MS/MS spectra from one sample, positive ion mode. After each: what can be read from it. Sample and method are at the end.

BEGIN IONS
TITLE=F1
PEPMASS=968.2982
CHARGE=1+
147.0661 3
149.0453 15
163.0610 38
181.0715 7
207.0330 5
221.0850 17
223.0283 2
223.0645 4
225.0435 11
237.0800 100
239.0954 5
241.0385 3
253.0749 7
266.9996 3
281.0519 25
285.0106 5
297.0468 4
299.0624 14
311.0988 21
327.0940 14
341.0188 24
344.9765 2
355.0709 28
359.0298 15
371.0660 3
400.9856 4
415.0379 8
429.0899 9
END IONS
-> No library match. No formula scored well. Small ions: 163.0610 C6H11O5+, 149.0453 C5H9O5+. It comes off at 21.4 min.

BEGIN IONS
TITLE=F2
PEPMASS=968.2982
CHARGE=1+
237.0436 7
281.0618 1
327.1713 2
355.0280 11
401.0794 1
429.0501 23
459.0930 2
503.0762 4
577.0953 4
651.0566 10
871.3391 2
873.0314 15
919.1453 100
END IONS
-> Reads as siloxane background ion. A better scan would help confirm this. (p = 0.93). It comes off at 21.4 min.

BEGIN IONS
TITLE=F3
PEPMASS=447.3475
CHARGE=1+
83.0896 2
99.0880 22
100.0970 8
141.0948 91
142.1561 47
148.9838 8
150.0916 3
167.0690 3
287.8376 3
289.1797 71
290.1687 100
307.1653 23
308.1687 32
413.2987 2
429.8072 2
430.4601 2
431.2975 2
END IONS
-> Best ion formula, uncertain: C28H47O4+. Much of the strong signal is not assigned to this ion. It comes off at 21.4 min.

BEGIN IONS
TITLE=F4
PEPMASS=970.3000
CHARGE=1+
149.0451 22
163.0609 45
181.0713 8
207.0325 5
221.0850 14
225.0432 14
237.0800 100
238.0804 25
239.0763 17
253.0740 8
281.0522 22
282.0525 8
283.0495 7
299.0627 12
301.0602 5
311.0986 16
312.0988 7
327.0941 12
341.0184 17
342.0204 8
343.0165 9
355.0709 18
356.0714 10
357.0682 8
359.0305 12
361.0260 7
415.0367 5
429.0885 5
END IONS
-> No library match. No formula scored well. Small ions: 163.0609 C6H11O5+, 149.0451 C5H9O5+. It comes off at 21.4 min.

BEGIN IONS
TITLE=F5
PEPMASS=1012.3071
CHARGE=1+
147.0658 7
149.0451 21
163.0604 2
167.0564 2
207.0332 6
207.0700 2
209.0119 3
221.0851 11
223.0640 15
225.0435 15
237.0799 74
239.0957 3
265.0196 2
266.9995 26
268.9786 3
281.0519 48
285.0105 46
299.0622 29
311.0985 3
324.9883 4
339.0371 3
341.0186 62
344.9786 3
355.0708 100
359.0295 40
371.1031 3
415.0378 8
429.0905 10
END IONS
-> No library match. No formula scored well. Small ions: 149.0451 C5H9O5+, 147.0658 C6H11O4+. It comes off at 21.4 min.

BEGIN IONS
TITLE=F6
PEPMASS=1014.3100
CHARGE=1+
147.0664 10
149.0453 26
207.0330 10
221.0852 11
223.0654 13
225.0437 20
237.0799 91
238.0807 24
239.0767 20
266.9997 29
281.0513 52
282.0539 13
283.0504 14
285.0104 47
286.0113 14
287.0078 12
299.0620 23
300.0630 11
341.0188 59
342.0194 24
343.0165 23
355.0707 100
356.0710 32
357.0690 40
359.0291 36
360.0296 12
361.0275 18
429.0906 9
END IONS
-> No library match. No formula scored well. Small ions: 149.0453 C5H9O5+, 147.0664 C7H7N4+. It comes off at 21.4 min.

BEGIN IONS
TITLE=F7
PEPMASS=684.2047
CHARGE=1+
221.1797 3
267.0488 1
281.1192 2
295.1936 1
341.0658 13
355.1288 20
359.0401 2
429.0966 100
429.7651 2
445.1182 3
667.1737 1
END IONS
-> Reads as siloxane background ion. A better scan would help confirm this. (p = 0.93). It comes off at 21.6 min.

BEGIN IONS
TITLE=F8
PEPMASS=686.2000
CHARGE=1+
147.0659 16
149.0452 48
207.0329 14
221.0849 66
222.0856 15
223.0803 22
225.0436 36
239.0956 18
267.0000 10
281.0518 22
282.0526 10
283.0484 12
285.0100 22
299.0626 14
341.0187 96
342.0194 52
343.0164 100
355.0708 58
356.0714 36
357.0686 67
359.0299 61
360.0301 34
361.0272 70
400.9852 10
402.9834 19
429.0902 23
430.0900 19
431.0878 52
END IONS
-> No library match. No formula scored well. Small ions: 149.0452 C5H9O5+, 147.0659 C6H11O4+. It comes off at 21.6 min.

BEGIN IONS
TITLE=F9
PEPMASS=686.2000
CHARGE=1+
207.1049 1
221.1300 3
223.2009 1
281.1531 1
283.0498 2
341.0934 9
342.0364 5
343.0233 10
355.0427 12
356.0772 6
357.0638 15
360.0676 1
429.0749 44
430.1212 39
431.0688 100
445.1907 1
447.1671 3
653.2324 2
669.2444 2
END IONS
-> Reads as siloxane background ion. A better scan would help confirm this. (p = 0.93). It comes off at 21.6 min.

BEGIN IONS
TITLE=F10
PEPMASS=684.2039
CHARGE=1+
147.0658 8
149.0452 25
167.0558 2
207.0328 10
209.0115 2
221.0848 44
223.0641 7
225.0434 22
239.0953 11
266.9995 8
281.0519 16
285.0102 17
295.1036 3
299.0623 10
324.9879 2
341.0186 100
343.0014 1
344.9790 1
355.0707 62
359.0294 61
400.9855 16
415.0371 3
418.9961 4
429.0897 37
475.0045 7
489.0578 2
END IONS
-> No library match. No formula scored well. Small ions: 149.0452 C5H9O5+, 147.0658 C6H11O4+. It comes off at 21.7 min.

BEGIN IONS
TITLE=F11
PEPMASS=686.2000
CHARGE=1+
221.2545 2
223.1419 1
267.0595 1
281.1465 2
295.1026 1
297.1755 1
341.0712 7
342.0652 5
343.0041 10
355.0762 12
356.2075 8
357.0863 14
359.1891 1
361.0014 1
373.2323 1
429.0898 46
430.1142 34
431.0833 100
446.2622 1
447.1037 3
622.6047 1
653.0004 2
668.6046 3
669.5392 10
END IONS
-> Reads as siloxane background ion. A better scan would help confirm this. (p = 0.93). It comes off at 21.8 min.

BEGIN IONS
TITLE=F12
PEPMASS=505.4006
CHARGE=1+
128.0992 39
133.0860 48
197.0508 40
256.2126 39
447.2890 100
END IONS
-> Best ion formula, uncertain: C30H53N2O4+. A better scan would help confirm this. It comes off at 21.8 min.

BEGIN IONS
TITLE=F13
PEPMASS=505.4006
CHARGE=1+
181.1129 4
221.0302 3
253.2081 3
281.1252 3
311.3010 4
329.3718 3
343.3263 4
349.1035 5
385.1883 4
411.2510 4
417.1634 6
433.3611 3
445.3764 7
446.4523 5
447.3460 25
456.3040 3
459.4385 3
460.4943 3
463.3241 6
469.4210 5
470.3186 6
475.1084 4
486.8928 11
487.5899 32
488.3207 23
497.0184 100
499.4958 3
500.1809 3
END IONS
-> Best ion formula, uncertain: C30H53N2O4+. A better scan would help confirm this. It comes off at 21.8 min.

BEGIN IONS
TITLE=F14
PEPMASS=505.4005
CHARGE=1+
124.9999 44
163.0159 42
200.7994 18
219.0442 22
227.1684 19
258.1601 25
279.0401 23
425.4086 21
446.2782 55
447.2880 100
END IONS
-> Best ion formula, uncertain: C30H53N2O4+. A better scan would help confirm this. It comes off at 21.9 min.

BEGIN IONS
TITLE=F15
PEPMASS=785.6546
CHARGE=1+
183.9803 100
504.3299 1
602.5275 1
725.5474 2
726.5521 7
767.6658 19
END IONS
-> Tentatively the lipid SM 40:2;O2 (C45H89N2O6P, [M+H]+). (p = 0.63). It comes off at 22.0 min.

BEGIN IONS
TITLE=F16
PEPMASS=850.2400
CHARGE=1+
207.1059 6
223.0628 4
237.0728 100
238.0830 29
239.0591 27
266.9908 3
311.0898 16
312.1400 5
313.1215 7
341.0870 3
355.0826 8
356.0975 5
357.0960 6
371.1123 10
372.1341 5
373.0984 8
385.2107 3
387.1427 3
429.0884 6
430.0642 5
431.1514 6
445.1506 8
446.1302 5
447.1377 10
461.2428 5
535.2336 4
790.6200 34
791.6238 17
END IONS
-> Best ion formula, uncertain: C38H44NO21+. Much of the strong signal is not assigned to this ion. It comes off at 22.1 min.

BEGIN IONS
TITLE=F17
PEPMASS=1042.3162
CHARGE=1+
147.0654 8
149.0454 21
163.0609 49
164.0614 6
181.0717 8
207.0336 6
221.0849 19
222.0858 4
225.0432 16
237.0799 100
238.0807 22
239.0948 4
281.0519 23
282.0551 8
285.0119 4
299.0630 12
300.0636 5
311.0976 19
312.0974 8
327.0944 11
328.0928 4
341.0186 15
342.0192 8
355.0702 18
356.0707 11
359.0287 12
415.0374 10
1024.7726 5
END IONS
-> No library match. No formula scored well. Small ions: 163.0609 C6H11O5+, 147.0654 C6H11O4+. It comes off at 22.1 min.

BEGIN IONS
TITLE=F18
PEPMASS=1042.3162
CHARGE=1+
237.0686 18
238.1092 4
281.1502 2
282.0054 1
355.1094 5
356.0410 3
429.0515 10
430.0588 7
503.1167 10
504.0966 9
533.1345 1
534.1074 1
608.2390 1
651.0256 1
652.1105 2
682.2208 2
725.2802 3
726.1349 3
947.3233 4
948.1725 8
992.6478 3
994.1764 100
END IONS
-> Reads as siloxane background ion. A better scan would help confirm this. (p = 0.93). It comes off at 22.2 min.

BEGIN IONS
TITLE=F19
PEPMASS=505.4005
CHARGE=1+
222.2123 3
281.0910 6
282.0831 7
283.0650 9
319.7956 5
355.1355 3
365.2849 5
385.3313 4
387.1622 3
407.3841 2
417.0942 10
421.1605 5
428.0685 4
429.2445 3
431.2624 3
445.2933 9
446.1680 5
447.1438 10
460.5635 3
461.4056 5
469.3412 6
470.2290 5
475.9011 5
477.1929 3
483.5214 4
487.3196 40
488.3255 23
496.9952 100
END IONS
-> Best ion formula, uncertain: C30H53N2O4+. A better scan would help confirm this. Much of the strong signal is not assigned to this ion. It comes off at 22.2 min.

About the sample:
Acquired on: LTQ Velos ETD
Method: lipidomics LC-MS/MS positive mode
Run type: pooled QC
Project: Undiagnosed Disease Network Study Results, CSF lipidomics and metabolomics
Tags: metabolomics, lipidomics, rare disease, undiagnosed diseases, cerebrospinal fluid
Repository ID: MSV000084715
